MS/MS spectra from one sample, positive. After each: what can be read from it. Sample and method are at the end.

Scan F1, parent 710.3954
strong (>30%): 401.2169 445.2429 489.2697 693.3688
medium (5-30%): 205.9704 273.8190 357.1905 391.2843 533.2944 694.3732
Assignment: Neutral losses: NH3 to 693.3688. RT = 1175 s

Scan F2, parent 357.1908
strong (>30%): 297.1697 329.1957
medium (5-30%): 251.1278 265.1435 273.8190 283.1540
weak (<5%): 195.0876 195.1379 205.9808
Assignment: Candidate ion formulas, none certain: C18H29O7+ (score 0.79, explains 69%). If right, neutral C18H28O7, [M+H]+. Under C18H29O7+: main product ions: 329.1957 C17H29O6+, 297.1697 C16H25O5+, 283.1540 C15H23O5+, 265.1435 C15H21O4+, 251.1278 C14H19O4+. Neutral losses: CO to 329.1957, C2H4O2 to 297.1697. RT = 1182 s

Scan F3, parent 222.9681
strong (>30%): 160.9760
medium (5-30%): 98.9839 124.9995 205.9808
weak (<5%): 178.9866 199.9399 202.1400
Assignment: Best ion formula, uncertain: C4H10Cl2O4P+. May be an in-source fragment. Confidence 0.71. RT = 1188 s

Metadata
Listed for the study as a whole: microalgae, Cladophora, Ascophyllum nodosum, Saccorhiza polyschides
Acquired on: LTQ Orbitrap
Study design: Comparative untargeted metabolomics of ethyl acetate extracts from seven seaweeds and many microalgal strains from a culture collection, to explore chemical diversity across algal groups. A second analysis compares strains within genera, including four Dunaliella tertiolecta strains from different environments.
Extract: ethyl acetate
Material: microalgal culture extract
Strain: CCAP 931-7
Dataset: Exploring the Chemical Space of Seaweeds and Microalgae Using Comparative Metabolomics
